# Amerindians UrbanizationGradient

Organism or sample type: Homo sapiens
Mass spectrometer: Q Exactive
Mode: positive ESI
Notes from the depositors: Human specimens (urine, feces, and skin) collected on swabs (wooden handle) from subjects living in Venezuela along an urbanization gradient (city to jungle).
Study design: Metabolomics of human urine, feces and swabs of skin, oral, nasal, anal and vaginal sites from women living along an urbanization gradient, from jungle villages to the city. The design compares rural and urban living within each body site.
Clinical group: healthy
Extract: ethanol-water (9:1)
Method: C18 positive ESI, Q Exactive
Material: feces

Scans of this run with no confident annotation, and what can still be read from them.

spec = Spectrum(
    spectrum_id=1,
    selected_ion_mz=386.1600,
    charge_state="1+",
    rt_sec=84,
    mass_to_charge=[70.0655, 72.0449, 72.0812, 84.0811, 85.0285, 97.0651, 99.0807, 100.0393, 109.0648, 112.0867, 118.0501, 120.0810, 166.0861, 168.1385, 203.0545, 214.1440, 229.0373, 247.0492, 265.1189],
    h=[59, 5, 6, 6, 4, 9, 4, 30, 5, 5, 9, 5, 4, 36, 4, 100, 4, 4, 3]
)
Likely formula C14H28NO9P ([M+H]+, ion C14H29NO9P+).
Annotated peaks: 70.0655 = C4H8N+ | 72.0449 = C3H6NO+ | 72.0812 = C4H10N+ | 84.0811 = C5H10N+ | 97.0651 = C6H9O+ | 99.0807 = C6H11O+ | 100.0393 = C4H6NO2+ | 109.0648 = C7H9O+ | 118.0501 = C4H8NO3+ | 120.0810 = C8H10N+ | 166.0861 = C9H12NO2+ | 168.1385 = C10H18NO+ | 214.1440 = C11H20NO3+
Possible structures for C14H28NO9P [M+H]+ (probability): CCCCCCCC(=O)NC(COP(=O)(O)OCC(O)CO)C(=O)O (in silico) 15% | something else 85%

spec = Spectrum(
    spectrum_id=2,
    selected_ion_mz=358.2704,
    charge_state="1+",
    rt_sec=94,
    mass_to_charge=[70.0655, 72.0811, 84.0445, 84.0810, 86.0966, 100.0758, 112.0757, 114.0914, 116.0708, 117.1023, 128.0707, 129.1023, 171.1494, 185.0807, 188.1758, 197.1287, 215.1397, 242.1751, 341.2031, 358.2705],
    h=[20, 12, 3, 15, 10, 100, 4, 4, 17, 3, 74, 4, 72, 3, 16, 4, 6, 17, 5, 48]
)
Tentative formulas, best first: C18H36N3O4+ (95% of fragment height). Low-mass fragments fit 116.0708 C5H10NO2+, 86.0966 C5H12N+, 84.0810 C5H10N+, 72.0811 C4H10N+, 70.0655 C4H8N+. Possible markers: 84.0810 (lysine or pipecolate immonium), 70.0655 (proline immonium).

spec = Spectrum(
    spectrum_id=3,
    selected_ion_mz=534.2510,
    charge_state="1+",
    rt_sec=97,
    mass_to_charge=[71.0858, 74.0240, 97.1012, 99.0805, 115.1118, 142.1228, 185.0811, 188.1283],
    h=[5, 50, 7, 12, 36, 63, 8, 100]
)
Tentative formulas, best first: C28H40NO7S+ (100% of fragment height); C24H40NO12+ (97% of fragment height). Low-mass fragments fit 97.1012 C7H13+, 74.0240 C2H4NO2+.

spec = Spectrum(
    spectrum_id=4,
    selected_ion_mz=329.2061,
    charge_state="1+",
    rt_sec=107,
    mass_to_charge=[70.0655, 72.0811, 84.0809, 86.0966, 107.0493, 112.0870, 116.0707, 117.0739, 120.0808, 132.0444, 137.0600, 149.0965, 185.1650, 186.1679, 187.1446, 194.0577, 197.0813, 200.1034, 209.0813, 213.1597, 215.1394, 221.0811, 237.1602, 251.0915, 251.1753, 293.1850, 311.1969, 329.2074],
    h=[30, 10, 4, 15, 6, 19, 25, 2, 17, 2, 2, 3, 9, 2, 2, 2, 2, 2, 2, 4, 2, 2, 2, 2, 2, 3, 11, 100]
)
Tentative composition C16H29N2O5+. Class: Carboxylic acids and derivatives.
Annotated peaks: 70.0655 = C4H8N+ | 72.0811 = C4H10N+ | 84.0809 = C5H10N+ | 86.0966 = C5H12N+ | 107.0493 = C7H7O+ | 116.0707 = C5H10NO2+ | 120.0808 = C8H10N+ | 132.0444 = C8H6NO+ | 137.0600 = C8H9O2+ | 149.0965 = C10H13O+ | 185.1650 = C10H21N2O+ | 187.1446 = C9H19N2O2+ | 197.0813 = C10H13O4+ | 213.1597 = C11H21N2O2+ | 215.1394 = C10H19N2O3+ | 237.1602 = C13H21N2O2+ | 251.1753 = C14H23N2O2+ | 293.1850 = C16H25N2O3+ | 311.1969 = C16H27N2O4+ | 329.2074 = precursor
Possible structures for C16H28N2O5 [M+H]+ (probability): CC(C)CC(NC(=O)OC(C)(C)C)C(=O)N1CCCC1C(=O)O 31% | CCC(C)C(NC(=O)OC(C)(C)C)C(=O)N1CCCC1C(=O)O 4% | something else 65%

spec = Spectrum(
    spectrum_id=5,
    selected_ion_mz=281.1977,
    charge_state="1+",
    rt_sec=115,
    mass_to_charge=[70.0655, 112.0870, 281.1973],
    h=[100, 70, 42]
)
Tentative composition C14H25N4O2+.
Annotated peaks: 70.0655 = C4H8N+ | 112.0870 = C5H10N3+ | 281.1973 = precursor

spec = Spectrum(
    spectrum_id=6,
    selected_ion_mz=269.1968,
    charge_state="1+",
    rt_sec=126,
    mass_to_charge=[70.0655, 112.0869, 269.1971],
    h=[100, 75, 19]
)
Tentative composition C13H25N4O2+.
Annotated peaks: 70.0655 = C4H8N+ | 112.0869 = C5H10N3+ | 269.1971 = precursor

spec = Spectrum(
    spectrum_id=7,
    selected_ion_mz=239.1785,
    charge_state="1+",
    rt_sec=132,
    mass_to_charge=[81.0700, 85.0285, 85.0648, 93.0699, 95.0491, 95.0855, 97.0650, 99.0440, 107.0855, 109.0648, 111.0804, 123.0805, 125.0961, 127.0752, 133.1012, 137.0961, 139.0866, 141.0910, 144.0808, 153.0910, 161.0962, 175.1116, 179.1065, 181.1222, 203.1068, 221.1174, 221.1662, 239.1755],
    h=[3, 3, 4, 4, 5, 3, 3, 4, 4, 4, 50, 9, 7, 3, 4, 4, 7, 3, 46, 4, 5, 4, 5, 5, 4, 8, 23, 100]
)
Low-mass fragments fit 107.0855 C8H11+, 95.0855 C7H11+, 93.0699 C7H9+, 81.0700 C6H9+.

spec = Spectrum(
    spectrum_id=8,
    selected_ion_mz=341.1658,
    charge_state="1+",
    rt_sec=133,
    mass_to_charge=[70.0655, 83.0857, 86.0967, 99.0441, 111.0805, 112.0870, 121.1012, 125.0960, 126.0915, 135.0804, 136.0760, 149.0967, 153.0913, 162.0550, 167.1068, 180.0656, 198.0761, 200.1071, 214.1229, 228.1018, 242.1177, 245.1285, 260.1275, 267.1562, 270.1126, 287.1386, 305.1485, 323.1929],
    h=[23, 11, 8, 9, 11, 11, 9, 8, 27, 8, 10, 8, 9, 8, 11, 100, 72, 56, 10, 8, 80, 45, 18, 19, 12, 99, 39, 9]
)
Low-mass fragments fit 149.0967 C10H13O+, 136.0760 C8H10NO+, 86.0967 C5H12N+, 83.0857 C6H11+, 70.0655 C4H8N+. Possible markers: 70.0655 (proline immonium).

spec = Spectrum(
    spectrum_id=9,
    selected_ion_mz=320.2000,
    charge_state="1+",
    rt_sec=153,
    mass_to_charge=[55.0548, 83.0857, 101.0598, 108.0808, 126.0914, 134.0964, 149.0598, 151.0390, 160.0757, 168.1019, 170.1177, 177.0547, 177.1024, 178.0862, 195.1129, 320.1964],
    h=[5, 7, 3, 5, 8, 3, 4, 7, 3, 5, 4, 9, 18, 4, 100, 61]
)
Low-mass fragments fit 108.0808 C7H10N+, 83.0857 C6H11+.

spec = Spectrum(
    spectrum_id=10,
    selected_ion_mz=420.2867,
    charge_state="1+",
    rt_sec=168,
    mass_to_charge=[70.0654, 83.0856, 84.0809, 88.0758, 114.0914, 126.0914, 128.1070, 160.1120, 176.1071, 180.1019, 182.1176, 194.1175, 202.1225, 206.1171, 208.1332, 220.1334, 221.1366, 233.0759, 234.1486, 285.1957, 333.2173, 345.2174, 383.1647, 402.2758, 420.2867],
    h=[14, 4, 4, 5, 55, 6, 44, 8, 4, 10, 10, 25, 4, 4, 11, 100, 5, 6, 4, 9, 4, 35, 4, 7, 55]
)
Tentative composition C23H38N3O4+.
Annotated peaks: 70.0654 = C4H8N+ | 88.0758 = C4H10NO+ | 114.0914 = C6H12NO+ | 126.0914 = C7H12NO+ | 128.1070 = C7H14NO+ | 160.1120 = C11H14N+ | 180.1019 = C10H14NO2+ | 182.1176 = C10H16NO2+ | 194.1175 = C11H16NO2+ | 202.1225 = C13H16NO+ | 206.1171 = C12H16NO2+ | 208.1332 = C12H18NO2+ | 220.1334 = C13H18NO2+ | 234.1486 = C14H20NO2+ | 285.1957 = C18H25N2O+ | 345.2174 = C20H29N2O3+ | 402.2758 = C23H36N3O3+ | 420.2867 = precursor

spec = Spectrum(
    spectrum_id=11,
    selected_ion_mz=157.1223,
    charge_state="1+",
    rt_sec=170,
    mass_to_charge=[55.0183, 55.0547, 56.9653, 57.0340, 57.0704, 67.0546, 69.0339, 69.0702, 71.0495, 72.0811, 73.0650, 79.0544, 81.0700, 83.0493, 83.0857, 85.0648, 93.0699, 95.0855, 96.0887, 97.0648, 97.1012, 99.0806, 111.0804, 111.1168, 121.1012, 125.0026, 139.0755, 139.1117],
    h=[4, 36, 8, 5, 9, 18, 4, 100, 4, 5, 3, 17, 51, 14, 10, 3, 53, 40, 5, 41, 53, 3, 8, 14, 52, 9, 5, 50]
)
[M+H]+ of C9H16O2; a weak lead is Delta-nonalactone, CCCCC1CCCC(=O)O1 or something close to it. Class: Lactones.
Annotated peaks: 55.0183 = C3H3O+ | 55.0547 = C4H7+ | 57.0340 = C3H5O+ | 57.0704 = C4H9+ | 67.0546 = C5H7+ | 69.0702 = C5H9+ | 71.0495 = C4H7O+ | 79.0544 = C6H7+ | 81.0700 = C6H9+ | 83.0493 = C5H7O+ | 83.0857 = C6H11+ | 93.0699 = C7H9+ | 95.0855 = C7H11+ | 97.0648 = C6H9O+ | 97.1012 = C7H13+ | 111.0804 = C7H11O+ | 111.1168 = C8H15+ | 139.1117 = C9H15O+
Possible structures for C9H16O2 [M+H]+ (probability): Delta-nonalactone, CCCCC1CCCC(=O)O1 28% | -Nonanolactone, CCCCCC1CCC(=O)O1 14% | 3-Methyl-4-octanolide, CCCCC1OC(=O)CC1C 5% | 4-Hydroxynonenal, CCCCCC(O)C=CC=O 3% | something else 50%

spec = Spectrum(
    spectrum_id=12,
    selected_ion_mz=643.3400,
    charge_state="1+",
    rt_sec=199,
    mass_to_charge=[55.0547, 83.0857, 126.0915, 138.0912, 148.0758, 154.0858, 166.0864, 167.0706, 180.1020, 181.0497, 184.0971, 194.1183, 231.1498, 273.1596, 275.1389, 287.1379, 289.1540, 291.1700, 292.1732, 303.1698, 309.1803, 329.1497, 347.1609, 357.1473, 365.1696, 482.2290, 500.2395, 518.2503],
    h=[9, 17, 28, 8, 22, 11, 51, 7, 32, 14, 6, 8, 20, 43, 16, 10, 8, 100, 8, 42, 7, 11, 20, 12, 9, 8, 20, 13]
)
Low-mass fragments fit 83.0857 C6H11+, 55.0547 C4H7+.

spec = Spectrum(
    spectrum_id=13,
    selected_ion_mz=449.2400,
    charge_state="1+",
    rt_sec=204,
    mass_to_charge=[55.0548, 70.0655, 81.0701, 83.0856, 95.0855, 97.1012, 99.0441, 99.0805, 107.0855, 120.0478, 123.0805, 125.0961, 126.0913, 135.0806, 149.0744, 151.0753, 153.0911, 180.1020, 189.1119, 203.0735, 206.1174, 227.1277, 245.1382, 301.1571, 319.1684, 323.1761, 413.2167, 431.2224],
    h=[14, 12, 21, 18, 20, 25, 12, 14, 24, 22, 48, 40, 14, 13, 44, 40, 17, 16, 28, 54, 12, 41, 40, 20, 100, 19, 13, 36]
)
Low-mass fragments fit 107.0855 C8H11+, 97.1012 C7H13+, 95.0855 C7H11+, 83.0856 C6H11+, 81.0701 C6H9+, 70.0655 C4H8N+, 55.0548 C4H7+.

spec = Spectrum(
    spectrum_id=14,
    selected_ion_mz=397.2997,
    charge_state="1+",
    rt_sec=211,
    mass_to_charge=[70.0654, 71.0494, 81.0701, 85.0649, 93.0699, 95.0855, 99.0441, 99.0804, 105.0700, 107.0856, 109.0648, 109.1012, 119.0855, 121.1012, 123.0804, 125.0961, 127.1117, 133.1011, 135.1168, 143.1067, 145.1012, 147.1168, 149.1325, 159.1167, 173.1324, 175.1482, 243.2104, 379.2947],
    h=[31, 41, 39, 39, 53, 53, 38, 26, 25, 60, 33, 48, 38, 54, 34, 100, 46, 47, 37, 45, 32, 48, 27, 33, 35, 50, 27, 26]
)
Low-mass fragments fit 173.1324 C13H17+, 159.1167 C12H15+, 149.1325 C11H17+, 147.1168 C11H15+, 145.1012 C11H13+, 135.1168 C10H15+, 119.0855 C9H11+, 109.1012 C8H13+, 107.0856 C8H11+, 105.0700 C8H9+, 95.0855 C7H11+, 93.0699 C7H9+, 81.0701 C6H9+, 71.0494 C4H7O+, 70.0654 C4H8N+. Possible markers: 70.0654 (proline immonium).

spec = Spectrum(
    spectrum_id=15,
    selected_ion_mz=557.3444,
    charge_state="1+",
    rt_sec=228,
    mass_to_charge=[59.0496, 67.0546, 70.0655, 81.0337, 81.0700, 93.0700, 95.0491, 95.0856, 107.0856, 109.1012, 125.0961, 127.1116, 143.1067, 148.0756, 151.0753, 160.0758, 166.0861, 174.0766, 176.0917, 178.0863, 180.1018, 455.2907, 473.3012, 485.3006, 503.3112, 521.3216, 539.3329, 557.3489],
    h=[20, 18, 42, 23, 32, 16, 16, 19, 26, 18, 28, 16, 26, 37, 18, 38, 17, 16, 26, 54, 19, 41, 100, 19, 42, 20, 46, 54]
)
Tentative formulas, best first: C28H49N2O9+ (100% of fragment height). Losses from the precursor: H2O to 539.3329, 2 H2O to 521.3216, 3 H2O to 503.3112. Low-mass fragments fit 109.1012 C8H13+, 107.0856 C8H11+, 95.0856 C7H11+, 93.0700 C7H9+, 81.0700 C6H9+, 70.0655 C4H8N+, 67.0546 C5H7+, 59.0496 C3H7O+. Possible markers: 70.0655 (proline immonium).

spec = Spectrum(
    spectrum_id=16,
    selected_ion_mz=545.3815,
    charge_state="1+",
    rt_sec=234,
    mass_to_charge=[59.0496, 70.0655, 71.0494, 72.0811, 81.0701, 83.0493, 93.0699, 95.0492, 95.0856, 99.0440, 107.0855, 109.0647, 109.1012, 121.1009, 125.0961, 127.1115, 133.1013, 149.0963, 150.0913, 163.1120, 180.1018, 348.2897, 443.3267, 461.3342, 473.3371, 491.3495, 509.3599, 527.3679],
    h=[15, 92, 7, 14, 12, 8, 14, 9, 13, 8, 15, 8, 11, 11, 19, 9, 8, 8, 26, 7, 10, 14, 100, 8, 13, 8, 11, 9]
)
Likely formula C28H52N2O8 ([M+H]+, ion C28H53N2O8+).
Annotated peaks: 59.0496 = C3H7O+ | 70.0655 = C4H8N+ | 71.0494 = C4H7O+ | 72.0811 = C4H10N+ | 81.0701 = C6H9+ | 83.0493 = C5H7O+ | 93.0699 = C7H9+ | 95.0492 = C6H7O+ | 95.0856 = C7H11+ | 99.0440 = C5H7O2+ | 107.0855 = C8H11+ | 109.0647 = C7H9O+ | 109.1012 = C8H13+ | 127.1115 = C8H15O+ | 149.0963 = C10H13O+ | 150.0913 = C9H12NO+ | 163.1120 = C11H15O+ | 180.1018 = C10H14NO2+ | 348.2897 = C22H38NO2+ | 443.3267 = C27H43N2O3+ | 473.3371 = C28H45N2O4+ | 491.3495 = C28H47N2O5+ | 509.3599 = C28H49N2O6+ | 527.3679 = C28H51N2O7+

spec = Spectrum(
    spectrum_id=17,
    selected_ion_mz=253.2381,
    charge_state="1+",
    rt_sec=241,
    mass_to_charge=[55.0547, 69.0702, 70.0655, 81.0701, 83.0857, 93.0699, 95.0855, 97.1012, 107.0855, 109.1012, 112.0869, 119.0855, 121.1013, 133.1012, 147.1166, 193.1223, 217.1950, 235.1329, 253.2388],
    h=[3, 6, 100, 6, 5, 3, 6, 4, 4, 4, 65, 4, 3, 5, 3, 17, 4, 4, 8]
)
Tentative formulas, best first: C14H29N4+ (82% of fragment height). Low-mass fragments fit 70.0655 C4H8N+. Possible markers: 70.0655 (proline immonium).

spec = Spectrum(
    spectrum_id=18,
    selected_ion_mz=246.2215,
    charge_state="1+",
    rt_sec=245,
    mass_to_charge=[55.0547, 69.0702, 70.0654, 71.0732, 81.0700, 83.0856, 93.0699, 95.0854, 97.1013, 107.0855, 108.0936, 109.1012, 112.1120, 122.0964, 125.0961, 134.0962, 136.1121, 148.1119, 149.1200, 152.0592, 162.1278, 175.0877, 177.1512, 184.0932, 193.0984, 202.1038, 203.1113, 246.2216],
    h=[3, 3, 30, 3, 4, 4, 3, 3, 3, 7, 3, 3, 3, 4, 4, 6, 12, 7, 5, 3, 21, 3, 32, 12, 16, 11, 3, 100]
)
Likely formula C17H27N ([M+H]+, ion C17H28N+).
Annotated peaks: 55.0547 = C4H7+ | 69.0702 = C5H9+ | 70.0654 = C4H8N+ | 81.0700 = C6H9+ | 83.0856 = C6H11+ | 93.0699 = C7H9+ | 95.0854 = C7H11+ | 97.1013 = C7H13+ | 107.0855 = C8H11+ | 109.1012 = C8H13+ | 112.1120 = C7H14N+ | 122.0964 = C8H12N+ | 134.0962 = C9H12N+ | 136.1121 = C9H14N+ | 148.1119 = C10H14N+ | 149.1200 = C10H15N+• | 162.1278 = C11H16N+ | 177.1512 = C12H19N+• | 246.2216 = precursor

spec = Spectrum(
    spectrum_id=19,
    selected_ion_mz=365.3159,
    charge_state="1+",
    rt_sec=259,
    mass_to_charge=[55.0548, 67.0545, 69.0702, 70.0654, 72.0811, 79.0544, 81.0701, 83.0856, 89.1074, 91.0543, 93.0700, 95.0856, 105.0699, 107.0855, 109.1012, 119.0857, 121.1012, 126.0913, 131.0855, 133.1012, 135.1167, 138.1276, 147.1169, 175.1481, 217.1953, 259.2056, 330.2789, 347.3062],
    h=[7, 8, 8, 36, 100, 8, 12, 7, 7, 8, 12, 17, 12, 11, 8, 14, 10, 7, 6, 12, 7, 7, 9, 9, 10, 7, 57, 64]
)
A weak lead: FA 18:3;O amide of putrescine, C22H40N2O2, [M+H]+.
Annotated peaks: 55.0548 = C4H7+ | 67.0545 = C5H7+ | 69.0702 = C5H9+ | 70.0654 = C4H8N+ | 72.0811 = C4H10N+ | 79.0544 = C6H7+ | 81.0701 = C6H9+ | 83.0856 = C6H11+ | 89.1074 = C4H13N2+ | 91.0543 = C7H7+ | 93.0700 = C7H9+ | 95.0856 = C7H11+ | 105.0699 = C8H9+ | 107.0855 = C8H11+ | 109.1012 = C8H13+ | 119.0857 = C9H11+ | 126.0913 = C7H12NO+ | 131.0855 = C10H11+ | 135.1167 = C10H15+ | 138.1276 = C9H16N+ | 147.1169 = C11H15+ | 175.1481 = C13H19+ | 217.1953 = C16H25+ | 330.2789 = C22H36NO+ | 347.3062 = C22H39N2O+
